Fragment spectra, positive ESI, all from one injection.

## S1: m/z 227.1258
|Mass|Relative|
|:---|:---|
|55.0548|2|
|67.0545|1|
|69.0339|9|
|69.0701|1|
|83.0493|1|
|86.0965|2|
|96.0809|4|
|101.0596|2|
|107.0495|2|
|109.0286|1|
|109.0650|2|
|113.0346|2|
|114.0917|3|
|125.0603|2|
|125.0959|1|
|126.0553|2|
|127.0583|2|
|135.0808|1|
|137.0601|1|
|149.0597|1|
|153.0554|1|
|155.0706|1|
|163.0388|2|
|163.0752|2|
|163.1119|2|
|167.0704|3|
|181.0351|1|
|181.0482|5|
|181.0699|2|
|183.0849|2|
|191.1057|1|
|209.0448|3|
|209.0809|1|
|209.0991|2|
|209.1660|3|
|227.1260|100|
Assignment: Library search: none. Formula: undetermined. Precursor loses 2 H2O to 191.1057. Fragments with one fitting formula: 167.0704 C9H11O3+, 155.0706 C8H11O3+, 125.0959 C8H13O+, 101.0596 C5H9O2+, 96.0809 C6H10N+, 86.0965 C5H12N+, 69.0701 C5H9+. RT 0.9 min.

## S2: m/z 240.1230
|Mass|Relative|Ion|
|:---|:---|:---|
|55.0547|7|C4H7+ loss of C8H11NO4|
|59.0497|2|C3H7O+ loss of C9H11NO3|
|71.0494|1|C4H7O+ loss of C8H11NO3|
|83.0492|3|C5H7O+ loss of C7H11NO3|
|101.0598|7|C5H9O2+ loss of C7H9NO2|
|122.0603|2|C7H8NO+ loss of C5H10O3|
|124.0758|2|C7H10NO+ loss of C5H8O3|
|134.0599|1|C8H8NO+ loss of C4H10O3|
|136.0386|1|C7H6NO2+ loss of C5H12O2|
|136.0753|1|C8H10NO+ loss of C4H8O3|
|138.0549|1|C7H8NO2+ loss of C5H10O2|
|140.0336|2|C6H6NO3+ loss of C6H12O|
|140.0706|23|C7H10NO2+ loss of C5H8O2|
|142.0506|1|C6H8NO3+ loss of C6H10O|
|148.0473|2||
|148.0751|1|C9H10NO+ loss of C3H8O3|
|150.0909|2|C9H12NO+ loss of C3H6O3|
|152.0342|1|C7H6NO3+ loss of C5H12O|
|154.0499|4|C7H8NO3+ loss of C5H10O|
|154.0853|1|C8H12NO2+ loss of C4H6O2|
|156.0655|2|C7H10NO3+ loss of C5H8O|
|166.0494|2|C8H8NO3+ loss of C4H10O|
|166.0856|2|C9H12NO2+ loss of C3H6O2|
|168.0652|2|C8H10NO3+ loss of C4H8O|
|176.0421|2||
|176.0700|1|C10H10NO2+ loss of C2H8O2|
|180.0656|2|C9H10NO3+ loss of C3H8O|
|182.0814|2|C9H12NO3+ loss of C3H6O|
|194.0454|3||
|194.0803|7|C10H12NO3+ loss of C2H6O|
|194.1180|2|C11H16NO2+ loss of CH2O2|
|195.0896|1||
|204.0643|1||
|222.0760|6||
|222.1118|11|C12H16NO3+ loss of H2O|
|240.1230|100|precursor|
Assignment: Ion C12H18NO4+, likely [M+H]+ of C12H17NO4; structure open. Confidence 0.84. RT 0.8 min.

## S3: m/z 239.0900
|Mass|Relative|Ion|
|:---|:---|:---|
|69.0341|3|C4H5O+ loss of C7H7N4Na|
|81.0702|3|C6H9+ loss of C5H3N4NaO|
|85.0286|4||
|89.0595|3||
|91.0545|3|C7H7+ loss of C4H5N4NaO|
|93.0700|6|C7H9+ loss of C4H3N4NaO|
|95.0126|3||
|95.0492|13|C6H7O+ loss of C5H5N4Na|
|103.0542|5|C8H7+ loss of C3H5N4NaO|
|107.0493|26|C7H7O+ loss of C4H5N4Na|
|109.0287|5||
|109.0652|4|C7H9O+ loss of C4H3N4Na|
|111.0441|3||
|118.1385|2||
|119.0491|7|C8H7O+ loss of C3H5N4Na|
|121.0650|14|C8H9O+ loss of C3H3N4Na|
|123.0439|7||
|133.0647|3|C9H9O+ loss of C2H3N4Na|
|137.0595|7||
|139.0391|3||
|147.0440|26||
|149.0596|9||
|151.0392|5|C9H6NNa+•|
|165.0548|23|C10H8NNa+•|
|175.0390|33||
|175.0750|5||
|177.0546|5||
|177.0889|14|C9H11N3O+•|
|179.0326|3||
|179.0699|4||
|193.0493|44|C9H6N4Na+ loss of C2H6O|
|193.0856|3||
|199.0766|2||
|221.0452|14||
|221.0804|6|C11H10N4Na+ loss of H2O|
|239.0895|100|precursor|
Assignment: Tentative composition C11H12N4NaO+. This ion alone may not settle the call. Confidence 0.52. RT 1.0 min.

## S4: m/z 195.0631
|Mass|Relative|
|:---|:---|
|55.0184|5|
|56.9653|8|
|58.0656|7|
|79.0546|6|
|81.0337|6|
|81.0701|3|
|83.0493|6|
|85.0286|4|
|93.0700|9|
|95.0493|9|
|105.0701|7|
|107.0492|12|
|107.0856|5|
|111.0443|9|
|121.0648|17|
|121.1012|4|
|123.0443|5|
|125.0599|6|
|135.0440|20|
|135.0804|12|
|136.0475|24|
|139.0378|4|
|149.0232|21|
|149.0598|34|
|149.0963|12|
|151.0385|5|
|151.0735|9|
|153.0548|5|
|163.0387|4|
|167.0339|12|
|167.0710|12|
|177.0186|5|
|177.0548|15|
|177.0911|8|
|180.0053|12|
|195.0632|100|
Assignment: Tentative composition C8H12NaO4+. This ion alone may not settle the call. RT 0.9 min.

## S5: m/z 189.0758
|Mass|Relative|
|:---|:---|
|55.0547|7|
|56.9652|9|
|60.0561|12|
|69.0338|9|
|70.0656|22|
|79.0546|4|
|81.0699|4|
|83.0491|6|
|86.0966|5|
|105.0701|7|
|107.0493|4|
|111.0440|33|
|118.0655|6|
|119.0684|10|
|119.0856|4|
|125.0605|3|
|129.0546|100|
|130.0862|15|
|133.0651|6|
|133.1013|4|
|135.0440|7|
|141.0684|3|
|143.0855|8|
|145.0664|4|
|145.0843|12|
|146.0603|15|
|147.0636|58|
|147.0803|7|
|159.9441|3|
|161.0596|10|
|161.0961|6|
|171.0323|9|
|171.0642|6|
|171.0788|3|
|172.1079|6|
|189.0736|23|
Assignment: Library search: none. Formula: undetermined. Precursor loses C2H4O2 to 129.0546. Fragments with one fitting formula: 129.0546 C6H9O3+, 118.0655 C8H8N+, 111.0440 C6H7O2+, 83.0491 C5H7O+, 70.0656 C4H8N+, 69.0338 C4H5O+, 55.0547 C4H7+. RT 0.9 min.

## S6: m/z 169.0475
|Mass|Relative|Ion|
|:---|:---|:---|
|55.0183|16|C3H3O+ loss of C5H6O3|
|55.0547|27|C4H7+ loss of C4H2O4|
|56.9653|18||
|65.0390|23|C5H5+ loss of C3H4O4|
|67.0546|34|C5H7+ loss of C3H2O4|
|69.0338|30|C4H5O+ loss of C4H4O3|
|71.0495|82|C4H7O+ loss of C4H2O3|
|79.0545|22|C6H7+ loss of C2H2O4|
|81.0337|16|C5H5O+ loss of C3H4O3|
|81.0701|82|C6H9+ loss of C2O4|
|83.0493|21|C5H7O+ loss of C3H2O3|
|85.0284|17|C4H5O2+ loss of C4H4O2|
|93.0701|18||
|95.0492|66|C6H7O+ loss of C2H2O3|
|95.0855|39||
|97.0649|29|C6H9O+ loss of C2O3|
|99.0443|29|C5H7O2+ loss of C3H2O2|
|105.0701|22||
|107.0856|21||
|109.0286|32|C6H5O2+ loss of C2H4O2|
|109.0648|65||
|109.1011|31||
|111.0441|62|C6H7O2+ loss of C2H2O2|
|111.0805|63||
|123.0441|70|C7H7O2+ loss of CH2O2|
|123.0805|76||
|123.1167|32||
|125.0600|34|C7H9O2+ loss of CO2|
|127.0389|30|C6H7O3+ loss of C2H2O|
|141.0184|17|C6H5O4+ loss of C2H4|
|141.0544|34|C7H9O3+ loss of CO|
|151.0392|36|C8H7O3+ loss of H2O|
|151.0752|24||
|151.0866|61||
|151.1116|96||
|169.0495|100|precursor|
Assignment: Ion C8H9O4+, likely [M+H]+ of C8H8O4; structure open. Confidence 0.74. RT 0.8 min.

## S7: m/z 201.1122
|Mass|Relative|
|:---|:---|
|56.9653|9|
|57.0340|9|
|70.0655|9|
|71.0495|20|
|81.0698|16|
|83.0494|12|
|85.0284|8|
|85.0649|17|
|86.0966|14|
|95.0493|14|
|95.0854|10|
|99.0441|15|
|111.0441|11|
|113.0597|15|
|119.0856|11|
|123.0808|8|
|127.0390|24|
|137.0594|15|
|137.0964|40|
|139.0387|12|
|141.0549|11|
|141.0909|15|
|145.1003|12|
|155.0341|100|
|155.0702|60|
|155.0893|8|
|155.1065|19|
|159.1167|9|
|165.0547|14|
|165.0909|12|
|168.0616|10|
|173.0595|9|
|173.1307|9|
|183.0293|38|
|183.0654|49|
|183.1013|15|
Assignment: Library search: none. Formula: undetermined. Precursor loses H2O to 183.1013, CH2O2 to 155.1065, C2H6O to 155.0702, CH2O2 + H2O to 137.0964. Fragments with one fitting formula: 155.1065 C9H15O2+, 155.0702 C8H11O3+, 141.0909 C8H13O2+, 141.0549 C7H9O3+, 137.0964 C9H13O+, 127.0390 C6H7O3+, 123.0808 C8H11O+, 113.0597 C6H9O2+, 111.0441 C6H7O2+, 99.0441 C5H7O2+, 95.0854 C7H11+, 95.0493 C6H7O+, 85.0649 C5H9O+, 85.0284 C4H5O2+, 83.0494 C5H7O+, 81.0698 C6H9+, 71.0495 C4H7O+, 70.0655 C4H8N+. RT 0.9 min.

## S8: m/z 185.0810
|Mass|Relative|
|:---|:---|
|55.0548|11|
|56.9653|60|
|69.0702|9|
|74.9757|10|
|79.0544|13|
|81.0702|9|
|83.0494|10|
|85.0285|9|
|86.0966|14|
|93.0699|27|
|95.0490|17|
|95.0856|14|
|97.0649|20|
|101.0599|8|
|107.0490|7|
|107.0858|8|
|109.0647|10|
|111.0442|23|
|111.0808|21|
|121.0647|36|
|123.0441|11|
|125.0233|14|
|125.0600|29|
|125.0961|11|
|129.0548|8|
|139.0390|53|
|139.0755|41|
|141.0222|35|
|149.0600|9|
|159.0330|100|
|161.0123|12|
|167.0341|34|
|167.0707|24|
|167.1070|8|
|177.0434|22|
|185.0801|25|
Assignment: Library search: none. Formula: undetermined. Precursor loses CH2O2 to 139.0755, C2H6O to 139.0390, C2H4O2 to 125.0600, CH2O2 + H2O to 121.0647. Fragments with one fitting formula: 167.0707 C9H11O3+, 139.0755 C8H11O2+, 139.0390 C7H7O3+, 129.0548 C6H9O3+, 125.0961 C8H13O+, 125.0600 C7H9O2+, 125.0233 C6H5O3+, 123.0441 C7H7O2+, 121.0647 C8H9O+, 111.0808 C7H11O+, 111.0442 C6H7O2+, 109.0647 C7H9O+, 107.0858 C8H11+, 107.0490 C7H7O+, 101.0599 C5H9O2+, 97.0649 C6H9O+, 95.0856 C7H11+, 95.0490 C6H7O+, 93.0699 C7H9+, 85.0285 C4H5O2+, 83.0494 C5H7O+, 81.0702 C6H9+, 79.0544 C6H7+, 69.0702 C5H9+. RT 0.8 min.

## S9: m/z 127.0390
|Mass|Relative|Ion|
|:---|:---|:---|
|53.0392|7|C4H5+ loss of C2H2O3|
|55.0184|10|C3H3O+ loss of C3H4O2|
|55.0548|4|C4H7+ loss of C2O3|
|56.9653|1||
|57.0340|5|C3H5O+ loss of C3H2O2|
|57.0704|1||
|67.0182|1||
|67.0545|3||
|67.9352|1||
|69.0339|10|C4H5O+ loss of C2H2O2|
|69.0702|1||
|71.0130|2|C3H3O2+ loss of C3H4O|
|71.0495|18|C4H7O+ loss of C2O2|
|79.0545|5||
|81.0337|20|C5H5O+ loss of CH2O2|
|81.0701|27||
|83.0129|4|C4H3O2+ loss of C2H4O|
|83.0494|4|C5H7O+ loss of CO2|
|84.9922|1||
|85.0286|8|C4H5O2+ loss of C2H2O|
|85.0649|22||
|91.0542|1||
|97.0284|3|C5H5O2+ loss of CH2O|
|99.0441|24|C5H7O2+ loss of CO|
|99.0802|1||
|109.0285|17|C6H5O2+ loss of H2O|
|109.0649|9||
|110.0237|1||
|127.0390|100|precursor|
Assignment: Composition C6H7O3+; not identified further. Confidence 0.99. RT 0.9 min.

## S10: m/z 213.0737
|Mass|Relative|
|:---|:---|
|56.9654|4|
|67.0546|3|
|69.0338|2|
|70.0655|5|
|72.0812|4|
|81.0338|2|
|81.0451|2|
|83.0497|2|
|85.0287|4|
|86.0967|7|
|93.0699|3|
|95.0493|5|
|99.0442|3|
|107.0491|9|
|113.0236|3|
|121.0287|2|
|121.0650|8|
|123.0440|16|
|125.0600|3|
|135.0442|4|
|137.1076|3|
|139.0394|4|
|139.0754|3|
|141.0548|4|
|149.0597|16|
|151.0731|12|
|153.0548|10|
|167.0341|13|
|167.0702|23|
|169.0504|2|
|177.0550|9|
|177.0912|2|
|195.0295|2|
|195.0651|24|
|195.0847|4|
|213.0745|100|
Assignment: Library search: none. Formula: undetermined. Fragments with one fitting formula: 169.0504 C9H5N4+, 141.0548 C7H9O3+, 139.0394 C7H7O3+, 123.0440 C7H7O2+, 99.0442 C5H7O2+, 85.0287 C4H5O2+, 81.0451 C4H5N2+, 70.0655 C4H8N+, 69.0338 C4H5O+, 67.0546 C5H7+. RT 0.7 min.

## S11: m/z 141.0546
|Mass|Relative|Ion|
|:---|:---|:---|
|53.0391|1||
|55.0184|9|C3H3O+ loss of C4H6O2|
|55.0547|4|C4H7+ loss of C3H2O3|
|56.9653|5||
|57.0340|10|C3H5O+ loss of C4H4O2|
|67.0546|24|C5H7+ loss of C2H2O3|
|69.0702|9|C5H9+ loss of C2O3|
|71.0494|20|C4H7O+ loss of C3H2O2|
|79.0544|9|C6H7+ loss of CH2O3|
|81.0337|9|C5H5O+ loss of C2H4O2|
|81.0701|30||
|83.0492|2||
|83.0856|2||
|84.9597|2||
|85.0285|34|C4H5O2+ loss of C3H4O|
|85.0649|4|C5H9O+ loss of C2O2|
|93.0699|7||
|95.0492|36|C6H7O+ loss of CH2O2|
|95.0856|65||
|97.0648|25|C6H9O+ loss of CO2|
|99.0441|24|C5H7O2+ loss of C2H2O|
|99.0805|7||
|105.0700|3||
|109.0284|2||
|111.0805|2||
|113.0598|12|C6H9O2+ loss of CO|
|113.0962|4||
|123.0440|7|C7H7O2+ loss of H2O|
|123.0804|27||
|126.0311|20|C6H6O3+•|
|141.0546|100|precursor|
Assignment: Composition C7H9O3+; not identified further. Confidence 1.00. RT 1.0 min.

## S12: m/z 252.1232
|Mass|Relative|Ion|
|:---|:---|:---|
|55.0548|3|C4H7+ loss of C9H11NO4|
|69.0702|3|C5H9+ loss of C8H9NO4|
|83.0493|1||
|101.0596|5|C5H9O2+ loss of C8H9NO2|
|101.0658|1||
|121.0017|1||
|125.0082|1||
|136.0619|1||
|138.0549|19|C7H8NO2+ loss of C6H10O2|
|152.0707|12|C8H10NO2+ loss of C5H8O2|
|160.0763|1||
|162.1284|2|C11H16N+ loss of C2H2O4|
|166.0500|1||
|166.0862|1||
|203.9635|1||
|206.0802|2||
|206.1186|2||
|211.0569|2||
|216.0661|1||
|219.0898|1||
|234.0753|3||
|234.1127|36|C13H16NO3+ loss of H2O|
|237.0982|1||
|252.1231|100|precursor|
Assignment: Ion C13H18NO4+, likely [M+H]+ of C13H17NO4; structure open. Confidence 0.78. RT 0.9 min.

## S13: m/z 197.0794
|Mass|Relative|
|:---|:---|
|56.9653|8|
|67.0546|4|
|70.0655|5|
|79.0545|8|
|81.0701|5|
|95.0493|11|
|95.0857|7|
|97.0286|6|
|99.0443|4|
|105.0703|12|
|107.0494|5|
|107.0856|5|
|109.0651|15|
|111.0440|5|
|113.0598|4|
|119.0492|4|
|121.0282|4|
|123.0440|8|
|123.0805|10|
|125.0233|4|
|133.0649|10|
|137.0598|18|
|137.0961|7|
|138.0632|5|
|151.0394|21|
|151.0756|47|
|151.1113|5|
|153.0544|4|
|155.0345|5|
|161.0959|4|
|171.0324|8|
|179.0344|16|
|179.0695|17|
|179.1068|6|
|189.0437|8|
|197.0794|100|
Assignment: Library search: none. Formula: undetermined. Precursor loses H2O to 179.0695. Fragments with one fitting formula: 153.0544 C8H9O3+, 151.0756 C9H11O2+, 137.0961 C9H13O+, 137.0598 C8H9O2+, 125.0233 C6H5O3+, 123.0805 C8H11O+, 123.0440 C7H7O2+, 113.0598 C6H9O2+, 111.0440 C6H7O2+, 109.0651 C7H9O+, 107.0856 C8H11+, 107.0494 C7H7O+, 105.0703 C8H9+, 99.0443 C5H7O2+, 97.0286 C5H5O2+, 95.0857 C7H11+, 95.0493 C6H7O+, 81.0701 C6H9+, 79.0545 C6H7+, 67.0546 C5H7+. RT 1.0 min.

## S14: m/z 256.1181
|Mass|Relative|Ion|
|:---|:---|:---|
|55.0548|13|C4H7+|
|59.0496|2|C3H7O+ loss of C9H11NO4|
|83.0493|6|C5H7O+ loss of C7H11NO4|
|87.0442|2|C4H7O2+ loss of C8H11NO3|
|101.0598|16|C5H9O2+ loss of C7H9NO3|
|141.0420|1||
|156.0655|56|C7H10NO3+ loss of C5H8O2|
|170.0812|5|C8H12NO3+ loss of C4H6O2|
|256.1180|100|precursor|
Assignment: Ion C12H18NO5+, likely [M+H]+ of C12H17NO5; structure open. Likely class: Pyridines and derivatives. Confidence 0.86. RT 0.9 min.

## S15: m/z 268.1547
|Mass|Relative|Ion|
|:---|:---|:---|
|55.0548|8|C4H7+|
|59.0496|2|C3H7O+|
|69.0701|2|C5H9+ loss of C9H13NO4|
|83.0494|3|C5H7O+ loss of C9H15NO3|
|101.0599|8|C5H9O2+ loss of C9H13NO2|
|105.0697|10|C8H9+ loss of C6H13NO4|
|111.0428|2||
|122.0602|2|C7H8NO+ loss of C7H14O3|
|126.0649|2||
|136.0617|7||
|136.0760|2|C8H10NO+ loss of C6H12O3|
|138.0544|2|C7H8NO2+ loss of C7H14O2|
|140.0703|1|C7H10NO2+ loss of C7H12O2|
|150.0552|6|C8H8NO2+ loss of C6H14O2|
|150.0911|3|C9H12NO+ loss of C5H10O3|
|154.0506|2|C7H8NO3+ loss of C7H14O|
|156.0659|2|C7H10NO3+ loss of C7H12O|
|164.0705|7|C9H10NO2+ loss of C5H12O2|
|168.0658|15|C8H10NO3+ loss of C6H12O|
|168.1021|15|C9H14NO2+ loss of C5H8O2|
|176.0702|2||
|180.0655|2|C9H10NO3+ loss of C5H12O|
|182.0814|2|C9H12NO3+ loss of C5H10O|
|194.0827|2||
|204.0673|2||
|218.0768|2||
|222.0764|6||
|222.1123|6|C12H16NO3+ loss of C2H6O|
|232.1341|8|C14H18NO2+ loss of 2 H2O|
|250.0713|3||
|250.1085|13||
|250.1437|11|C14H20NO3+ loss of H2O|
|268.1544|100|precursor|
Assignment: Ion C14H22NO4+, likely [M+H]+ of C14H21NO4; structure open. Confidence 0.76. RT 0.8 min.

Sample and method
Source given for the study: environmental samples
Instrument: Q Exactive
Run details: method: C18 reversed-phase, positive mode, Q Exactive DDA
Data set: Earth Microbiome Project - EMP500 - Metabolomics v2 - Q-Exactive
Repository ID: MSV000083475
